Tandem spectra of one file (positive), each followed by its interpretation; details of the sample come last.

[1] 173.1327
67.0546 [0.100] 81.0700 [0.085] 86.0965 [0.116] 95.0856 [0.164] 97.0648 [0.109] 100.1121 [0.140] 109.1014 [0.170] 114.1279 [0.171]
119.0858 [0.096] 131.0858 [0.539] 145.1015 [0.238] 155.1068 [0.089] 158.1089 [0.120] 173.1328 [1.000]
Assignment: Neutral losses: C2H4 to 145.1015, C3H6 to 131.0858, C6H6 to 95.0856. Low-mass fragments fit 145.1015 C11H13+, 131.0858 C10H11+, 119.0858 C9H11+, 95.0856 C7H11+, 81.0700 C6H9+, 67.0546 C5H7+. Retention 172 s.

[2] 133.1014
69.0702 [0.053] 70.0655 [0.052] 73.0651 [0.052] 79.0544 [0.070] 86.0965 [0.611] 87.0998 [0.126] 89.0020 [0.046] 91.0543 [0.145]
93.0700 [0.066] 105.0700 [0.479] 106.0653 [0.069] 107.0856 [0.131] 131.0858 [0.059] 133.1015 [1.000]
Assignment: Neutral losses: C2H4 to 105.0700, C3H6 to 91.0543. Low-mass fragments fit 131.0858 C10H11+, 107.0856 C8H11+, 105.0700 C8H9+, 93.0700 C7H9+, 91.0543 C7H7+, 79.0544 C6H7+. Commonly read as 91.0543 (benzyl or tropylium), though other structures fit. Retention 172 s.

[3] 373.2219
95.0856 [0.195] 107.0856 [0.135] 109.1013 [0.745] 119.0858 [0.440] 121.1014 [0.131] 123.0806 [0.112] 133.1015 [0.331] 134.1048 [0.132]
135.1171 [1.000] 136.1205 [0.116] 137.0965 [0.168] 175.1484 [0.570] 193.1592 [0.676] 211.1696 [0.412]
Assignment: Ion C19H33O7+, likely [M+H]+ of C19H32O7; structure open. Class: Fatty Acyls. Retention 173 s.
Annotated peaks: 95.0856 C7H11+; 107.0856 C8H11+; 109.1013 C8H13+; 119.0858 C9H11+; 121.1014 C9H13+; 123.0806 C8H11O+; 133.1015 C10H13+; 135.1171 C10H15+; 137.0965 C9H13O+; 175.1484 C13H19+; 193.1592 C13H21O+; 211.1696 C13H23O2+
Chance of each structure for C19H32O7 [M+H]+: CC1=CC(=O)CC(C)(C)C1CCC(C)OC1OC(CO)C(O)C(O)C1O: 12%; none of these: 88%

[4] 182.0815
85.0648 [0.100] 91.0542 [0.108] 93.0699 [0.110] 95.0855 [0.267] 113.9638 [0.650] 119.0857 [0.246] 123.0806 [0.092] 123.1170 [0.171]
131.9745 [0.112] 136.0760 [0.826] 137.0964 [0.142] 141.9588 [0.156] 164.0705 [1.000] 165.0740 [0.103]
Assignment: Ion C9H12NO3+, likely [M+H]+ of C9H11NO3; structure open. Retention 174 s.
Annotated peaks: 85.0648 C5H9O+ (loss of C4H3NO2); 91.0542 C7H7+ (loss of C2H5NO3); 93.0699 C7H9+ (loss of C2H3NO3); 95.0855 C7H11+ (loss of C2HNO3); 123.0806 C8H11O+ (loss of CHNO2); 136.0760 C8H10NO+ (loss of CH2O2); 164.0705 C9H10NO2+ (loss of H2O)

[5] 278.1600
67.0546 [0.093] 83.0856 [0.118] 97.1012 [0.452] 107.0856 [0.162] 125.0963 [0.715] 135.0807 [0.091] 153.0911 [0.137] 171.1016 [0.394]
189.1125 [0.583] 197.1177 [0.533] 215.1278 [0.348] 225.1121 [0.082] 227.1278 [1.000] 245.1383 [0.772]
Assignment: Ion C12H24NO6+, likely [M+NH4]+ of C12H20O6; structure open. Retention 175 s.
Annotated peaks: 67.0546 C5H7+; 83.0856 C6H11+; 97.1012 C7H13+; 107.0856 C8H11+; 125.0963 C8H13O+; 135.0807 C9H11O+; 153.0911 C9H13O2+; 171.1016 C9H15O3+; 189.1125 C9H17O4+ (loss of C3H7NO2); 197.1177 C11H17O3+ (loss of CH7NO3); 215.1278 C11H19O4+ (loss of CH5NO2); 225.1121 C12H17O4+ (loss of 2 H2O + NH3)

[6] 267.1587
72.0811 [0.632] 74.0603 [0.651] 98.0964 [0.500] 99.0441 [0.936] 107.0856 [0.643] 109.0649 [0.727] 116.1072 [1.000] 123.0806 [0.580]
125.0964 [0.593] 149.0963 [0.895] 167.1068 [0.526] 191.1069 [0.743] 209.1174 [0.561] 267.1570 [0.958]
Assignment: Low-mass fragments fit 149.0963 C10H13O+, 125.0964 C8H13O+, 123.0806 C8H11O+, 116.1072 C6H14NO+, 109.0649 C7H9O+, 107.0856 C8H11+, 99.0441 C5H7O2+, 98.0964 C6H12N+, 74.0603 C3H8NO+, 72.0811 C4H10N+. Retention 176 s.

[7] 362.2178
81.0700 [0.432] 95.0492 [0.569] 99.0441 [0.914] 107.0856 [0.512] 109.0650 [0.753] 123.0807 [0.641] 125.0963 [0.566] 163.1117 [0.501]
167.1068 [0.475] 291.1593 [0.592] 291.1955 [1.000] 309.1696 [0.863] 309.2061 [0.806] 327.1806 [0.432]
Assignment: Best ion formula, uncertain: C17H32NO7+. Retention 177 s.
Annotated peaks: 81.0700 C6H9+; 95.0492 C6H7O+; 99.0441 C5H7O2+; 107.0856 C8H11+; 109.0650 C7H9O+; 123.0807 C8H11O+; 125.0963 C8H13O+; 163.1117 C11H15O+; 167.1068 C10H15O2+; 291.1593 C17H23O4+ (loss of H9NO3); 309.1696 C17H25O5+ (loss of 2 H2O + NH3); 327.1806 C17H27O6+ (loss of H2O + NH3)

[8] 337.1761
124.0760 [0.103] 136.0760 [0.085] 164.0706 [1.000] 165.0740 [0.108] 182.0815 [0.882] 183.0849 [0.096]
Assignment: Ion C17H25N2O5+, likely [M+H]+ of C17H24N2O5; structure open. This scan alone may not settle the call. Retention 177 s.
Annotated peaks: 124.0760 C7H10NO+; 136.0760 C8H10NO+; 164.0706 C9H10NO2+; 182.0815 C9H12NO3+

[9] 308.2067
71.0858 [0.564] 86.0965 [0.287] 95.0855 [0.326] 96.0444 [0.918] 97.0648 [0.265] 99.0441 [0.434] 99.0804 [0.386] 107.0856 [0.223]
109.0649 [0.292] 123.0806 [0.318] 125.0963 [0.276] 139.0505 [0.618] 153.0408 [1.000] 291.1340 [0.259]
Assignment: Best ion formula, uncertain: C14H30NO6+. Retention 177 s.
Annotated peaks: 71.0858 C5H11+; 95.0855 C7H11+; 97.0648 C6H9O+; 99.0441 C5H7O2+; 99.0804 C6H11O+; 107.0856 C8H11+; 109.0649 C7H9O+; 123.0806 C8H11O+; 125.0963 C8H13O+

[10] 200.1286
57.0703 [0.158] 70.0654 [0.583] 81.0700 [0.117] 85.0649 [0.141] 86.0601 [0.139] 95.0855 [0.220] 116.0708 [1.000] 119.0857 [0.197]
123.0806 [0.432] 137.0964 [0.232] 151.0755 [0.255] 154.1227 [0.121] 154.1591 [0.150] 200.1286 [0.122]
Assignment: Ion C10H18NO3+, likely [M+H]+ of C10H17NO3; structure open. Class: Carboxylic acids and derivatives. Retention 178 s.
Annotated peaks: 57.0703 C4H9+; 70.0654 C4H8N+; 81.0700 C6H9+; 85.0649 C5H9O+; 86.0601 C4H8NO+; 95.0855 C7H11+; 116.0708 C5H10NO2+ (loss of C5H8O); 119.0857 C9H11+ (loss of CH7NO3); 123.0806 C8H11O+ (loss of C2H7NO2); 137.0964 C9H13O+ (loss of CH5NO2); 151.0755 C9H11O2+ (loss of CH7NO); 154.1227 C9H16NO+ (loss of CH2O2); 200.1286 precursor

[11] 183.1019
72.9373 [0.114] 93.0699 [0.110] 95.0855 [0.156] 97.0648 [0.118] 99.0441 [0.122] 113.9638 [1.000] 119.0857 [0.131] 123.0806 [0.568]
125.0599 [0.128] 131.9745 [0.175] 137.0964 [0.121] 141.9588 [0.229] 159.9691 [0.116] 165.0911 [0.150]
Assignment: Ion C10H15O3+, likely [M+H]+ of C10H14O3; structure open. Retention 179 s.
Annotated peaks: 93.0699 C7H9+ (loss of C3H6O3); 95.0855 C7H11+ (loss of C3H4O3); 97.0648 C6H9O+ (loss of C4H6O2); 99.0441 C5H7O2+ (loss of C5H8O); 119.0857 C9H11+ (loss of CH2O2 + H2O); 123.0806 C8H11O+ (loss of C2H4O2); 125.0599 C7H9O2+ (loss of C3H6O); 137.0964 C9H13O+ (loss of CH2O2); 165.0911 C10H13O2+ (loss of H2O)

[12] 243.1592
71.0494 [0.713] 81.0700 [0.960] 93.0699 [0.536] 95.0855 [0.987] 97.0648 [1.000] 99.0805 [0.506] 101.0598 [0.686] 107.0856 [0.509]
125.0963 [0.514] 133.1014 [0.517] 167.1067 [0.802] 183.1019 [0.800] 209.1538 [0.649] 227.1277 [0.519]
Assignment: Low-mass fragments fit 125.0963 C8H13O+, 107.0856 C8H11+, 101.0598 C5H9O2+, 99.0805 C6H11O+, 97.0648 C6H9O+, 95.0855 C7H11+, 93.0699 C7H9+, 81.0700 C6H9+, 71.0494 C4H7O+. Retention 180 s.

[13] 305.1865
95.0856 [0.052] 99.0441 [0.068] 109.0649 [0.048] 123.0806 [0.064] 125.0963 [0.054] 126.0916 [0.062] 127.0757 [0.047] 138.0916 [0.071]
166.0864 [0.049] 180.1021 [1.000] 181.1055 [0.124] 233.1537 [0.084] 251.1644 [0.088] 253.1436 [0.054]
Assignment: Best ion formula, uncertain: C17H25N2O3+. This scan alone may not settle the call. Retention 181 s.
Annotated peaks: 95.0856 C7H11+; 99.0441 C5H7O2+; 109.0649 C7H9O+; 123.0806 C8H11O+; 125.0963 C8H13O+; 126.0916 C7H12NO+; 127.0757 C7H11O2+; 138.0916 C8H12NO+; 166.0864 C9H12NO2+; 180.1021 C10H14NO2+; 233.1537 C15H21O2+ (loss of C2H4N2O); 251.1644 C15H23O3+ (loss of C2H2N2)

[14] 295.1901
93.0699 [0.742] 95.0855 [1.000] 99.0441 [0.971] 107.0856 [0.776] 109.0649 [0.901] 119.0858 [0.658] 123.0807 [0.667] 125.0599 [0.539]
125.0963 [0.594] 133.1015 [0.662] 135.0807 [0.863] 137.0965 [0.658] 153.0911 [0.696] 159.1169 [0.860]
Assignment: Ion C17H27O4+, likely [M+H]+ of C17H26O4; structure open. Retention 182 s.
Annotated peaks: 93.0699 C7H9+; 95.0855 C7H11+; 99.0441 C5H7O2+; 107.0856 C8H11+; 109.0649 C7H9O+; 119.0858 C9H11+; 123.0807 C8H11O+; 125.0599 C7H9O2+; 125.0963 C8H13O+; 133.1015 C10H13+; 135.0807 C9H11O+; 137.0965 C9H13O+; 153.0911 C9H13O2+; 159.1169 C12H15+

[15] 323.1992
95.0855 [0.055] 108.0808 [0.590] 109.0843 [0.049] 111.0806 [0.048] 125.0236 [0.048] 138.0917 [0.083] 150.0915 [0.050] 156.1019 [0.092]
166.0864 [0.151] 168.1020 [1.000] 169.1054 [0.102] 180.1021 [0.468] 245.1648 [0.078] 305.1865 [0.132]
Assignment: Low-mass fragments fit 108.0808 C7H10N+, 95.0855 C7H11+. Retention 188 s.

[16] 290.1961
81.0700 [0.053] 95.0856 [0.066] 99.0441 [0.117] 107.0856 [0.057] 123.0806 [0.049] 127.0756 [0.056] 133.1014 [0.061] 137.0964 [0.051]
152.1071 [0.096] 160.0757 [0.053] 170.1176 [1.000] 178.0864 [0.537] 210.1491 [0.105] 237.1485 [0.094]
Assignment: Best ion formula, uncertain: C14H28NO5+. Retention 188 s.
Annotated peaks: 81.0700 C6H9+; 95.0856 C7H11+; 99.0441 C5H7O2+; 107.0856 C8H11+; 123.0806 C8H11O+; 127.0756 C7H11O2+; 133.1014 C10H13+; 137.0964 C9H13O+; 152.1071 C9H14NO+; 170.1176 C9H16NO2+; 210.1491 C12H20NO2+ (loss of C2H8O3); 237.1485 C14H21O3+ (loss of 2 H2O + NH3)

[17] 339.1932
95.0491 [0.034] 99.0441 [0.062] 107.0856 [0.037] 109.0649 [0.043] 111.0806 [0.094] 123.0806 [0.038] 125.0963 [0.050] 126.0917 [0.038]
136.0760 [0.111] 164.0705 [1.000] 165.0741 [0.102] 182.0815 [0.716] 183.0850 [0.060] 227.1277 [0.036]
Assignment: Low-mass fragments fit 136.0760 C8H10NO+, 125.0963 C8H13O+, 111.0806 C7H11O+, 99.0441 C5H7O2+. Retention 188 s.

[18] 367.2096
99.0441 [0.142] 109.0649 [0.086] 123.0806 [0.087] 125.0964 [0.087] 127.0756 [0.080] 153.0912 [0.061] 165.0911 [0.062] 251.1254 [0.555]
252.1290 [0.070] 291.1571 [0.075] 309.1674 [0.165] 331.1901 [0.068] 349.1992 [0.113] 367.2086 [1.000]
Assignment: Best ion formula, uncertain: C18H32NaO6+. This ion alone may not settle the call. Retention 190 s.
Annotated peaks: 99.0441 C5H7O2+; 109.0649 C7H9O+; 123.0806 C8H11O+; 125.0964 C8H13O+; 127.0756 C7H11O2+; 153.0912 C9H13O2+; 165.0911 C10H13O2+; 251.1254 C12H20NaO4+; 291.1571 C15H24NaO4+ (loss of C3H8O2); 309.1674 C15H26NaO5+ (loss of C3H6O); 349.1992 C18H30NaO5+ (loss of H2O); 367.2086 precursor

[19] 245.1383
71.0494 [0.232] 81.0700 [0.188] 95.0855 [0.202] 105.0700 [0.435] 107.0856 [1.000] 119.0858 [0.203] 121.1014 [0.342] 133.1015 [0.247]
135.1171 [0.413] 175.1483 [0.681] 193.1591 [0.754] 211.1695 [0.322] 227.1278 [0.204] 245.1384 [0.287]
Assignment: Best ion formula, uncertain: C12H21O5+. Retention 191 s.
Annotated peaks: 71.0494 C4H7O+; 81.0700 C6H9+; 95.0855 C7H11+; 105.0700 C8H9+; 107.0856 C8H11+; 119.0858 C9H11+; 121.1014 C9H13+; 133.1015 C10H13+; 135.1171 C10H15+; 227.1278 C12H19O4+ (loss of H2O); 245.1384 precursor

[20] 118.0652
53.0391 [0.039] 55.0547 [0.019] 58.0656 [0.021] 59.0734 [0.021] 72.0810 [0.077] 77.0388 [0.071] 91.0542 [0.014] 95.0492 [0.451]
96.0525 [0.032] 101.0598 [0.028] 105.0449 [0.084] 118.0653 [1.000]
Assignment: Ion formula C8H8N+; adduct and structure open. Retention 192 s.

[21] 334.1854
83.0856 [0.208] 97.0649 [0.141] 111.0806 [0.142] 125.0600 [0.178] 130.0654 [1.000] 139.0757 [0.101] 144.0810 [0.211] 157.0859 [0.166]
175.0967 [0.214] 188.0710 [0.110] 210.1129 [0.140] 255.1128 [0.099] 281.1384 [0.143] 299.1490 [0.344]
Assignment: Best ion formula, uncertain: C15H28NO7+. This scan alone may not settle the call. Retention 192 s.
Annotated peaks: 83.0856 C6H11+; 97.0649 C6H9O+; 111.0806 C7H11O+; 125.0600 C7H9O2+; 139.0757 C8H11O2+; 157.0859 C8H13O3+; 175.0967 C8H15O4+; 281.1384 C15H21O5+ (loss of 2 H2O + NH3); 299.1490 C15H23O6+ (loss of H2O + NH3)

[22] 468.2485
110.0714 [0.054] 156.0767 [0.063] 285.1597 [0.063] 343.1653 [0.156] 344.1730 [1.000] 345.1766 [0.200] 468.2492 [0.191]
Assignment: Best ion formula, uncertain: C26H34N3O5+. This scan alone may not settle the call. Retention 192 s.
Annotated peaks: 110.0714 C5H8N3+; 156.0767 C6H10N3O2+; 285.1597 C17H21N2O2+; 343.1653 C19H23N2O4+; 344.1730 C19H24N2O4+•; 468.2492 precursor

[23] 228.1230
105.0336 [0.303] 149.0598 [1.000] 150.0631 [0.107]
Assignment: Likely 2-(2-Hydroxyethoxy)ethyl benzoate, O=C(OCCOCCO)c1ccccc1 (C11H14O4, [M+NH4]+). Class: Benzene and substituted derivatives. Retention 193 s.
Annotated peaks: 105.0336 C7H5O+ benzoyl; 149.0598 C9H9O2+ (*CCOC(=O)c1ccccc1)
Chance of each structure for C11H14O4 [M+NH4]+: 2-(2-Hydroxyethoxy)ethyl benzoate, O=C(OCCOCCO)c1ccccc1: 82%; none of these: 18%

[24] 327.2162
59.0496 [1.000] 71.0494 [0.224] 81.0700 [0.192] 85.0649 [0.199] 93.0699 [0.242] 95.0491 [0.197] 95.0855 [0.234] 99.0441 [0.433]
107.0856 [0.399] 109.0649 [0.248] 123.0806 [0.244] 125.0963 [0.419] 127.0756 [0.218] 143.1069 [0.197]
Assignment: Ion C18H31O5+, likely [M+H]+ of C18H30O5; structure open. Retention 194 s.
Annotated peaks: 59.0496 C3H7O+; 71.0494 C4H7O+; 81.0700 C6H9+; 85.0649 C5H9O+; 93.0699 C7H9+; 95.0491 C6H7O+; 95.0855 C7H11+; 99.0441 C5H7O2+; 107.0856 C8H11+; 109.0649 C7H9O+; 123.0806 C8H11O+; 125.0963 C8H13O+; 127.0756 C7H11O2+; 143.1069 C8H15O2+

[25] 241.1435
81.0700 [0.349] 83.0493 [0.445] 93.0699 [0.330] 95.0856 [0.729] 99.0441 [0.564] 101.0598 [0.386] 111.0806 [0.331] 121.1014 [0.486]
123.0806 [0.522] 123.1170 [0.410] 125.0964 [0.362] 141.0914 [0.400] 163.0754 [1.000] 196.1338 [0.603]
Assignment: Ion C13H21O4+, likely [M+H]+ of C13H20O4; structure open. Retention 195 s.
Annotated peaks: 81.0700 C6H9+; 83.0493 C5H7O+; 93.0699 C7H9+; 95.0856 C7H11+; 99.0441 C5H7O2+; 101.0598 C5H9O2+; 111.0806 C7H11O+; 121.1014 C9H13+; 123.0806 C8H11O+; 123.1170 C9H15+; 125.0964 C8H13O+; 141.0914 C8H13O2+; 163.0754 C10H11O2+ (loss of C3H10O2)

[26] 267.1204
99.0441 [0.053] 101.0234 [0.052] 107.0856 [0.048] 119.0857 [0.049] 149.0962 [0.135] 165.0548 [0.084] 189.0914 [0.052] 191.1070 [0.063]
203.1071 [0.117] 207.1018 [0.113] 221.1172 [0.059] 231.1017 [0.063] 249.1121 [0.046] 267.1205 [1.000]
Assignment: Ion C12H20NaO5+, likely [M+Na]+ of C12H20O5; structure open. This scan alone may not settle the call. Retention 195 s.
Annotated peaks: 99.0441 C5H7O2+; 101.0234 C4H5O3+; 107.0856 C8H11+; 119.0857 C9H11+; 149.0962 C10H13O+; 165.0548 C9H9O3+; 189.0914 C12H13O2+ (loss of H7NaO3); 191.1070 C12H15O2+ (loss of H5NaO3); 207.1018 C12H15O3+ (loss of H5NaO2); 267.1205 precursor

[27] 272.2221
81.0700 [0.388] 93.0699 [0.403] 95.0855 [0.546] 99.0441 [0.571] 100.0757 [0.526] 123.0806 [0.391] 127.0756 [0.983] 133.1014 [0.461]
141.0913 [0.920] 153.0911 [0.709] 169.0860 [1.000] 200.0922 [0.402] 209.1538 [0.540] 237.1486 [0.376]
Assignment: Best ion formula, uncertain: C15H30NO3+. Retention 195 s.
Annotated peaks: 81.0700 C6H9+; 93.0699 C7H9+; 95.0855 C7H11+; 99.0441 C5H7O2+; 123.0806 C8H11O+; 127.0756 C7H11O2+; 133.1014 C10H13+; 141.0913 C8H13O2+; 209.1538 C13H21O2+ (loss of C2H9NO)

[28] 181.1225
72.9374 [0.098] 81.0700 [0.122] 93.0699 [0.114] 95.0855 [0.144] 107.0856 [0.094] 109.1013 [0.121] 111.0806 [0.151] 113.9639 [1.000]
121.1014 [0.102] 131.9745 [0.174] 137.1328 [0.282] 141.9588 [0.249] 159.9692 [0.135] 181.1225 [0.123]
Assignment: Ion formula C11H17O2+; adduct and structure open. This scan alone may not settle the call. Some main peaks are unassigned, so the spectrum may be mixed. Retention 196 s.

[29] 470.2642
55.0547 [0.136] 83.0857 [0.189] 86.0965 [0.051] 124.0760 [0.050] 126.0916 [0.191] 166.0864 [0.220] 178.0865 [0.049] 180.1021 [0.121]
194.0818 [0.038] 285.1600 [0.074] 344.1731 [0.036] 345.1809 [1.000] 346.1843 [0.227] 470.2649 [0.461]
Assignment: Best ion formula, uncertain: C26H36N3O5+. May be an in-source fragment. Retention 196 s.
Annotated peaks: 55.0547 C4H7+; 83.0857 C6H11+; 86.0965 C5H12N+; 124.0760 C7H10NO+; 126.0916 C7H12NO+; 166.0864 C9H12NO2+; 178.0865 C10H12NO2+; 180.1021 C10H14NO2+; 285.1600 C17H21N2O2+; 345.1809 C19H25N2O4+; 470.2649 precursor

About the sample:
Organism: Homo sapiens
MS platform: Q Exactive
Study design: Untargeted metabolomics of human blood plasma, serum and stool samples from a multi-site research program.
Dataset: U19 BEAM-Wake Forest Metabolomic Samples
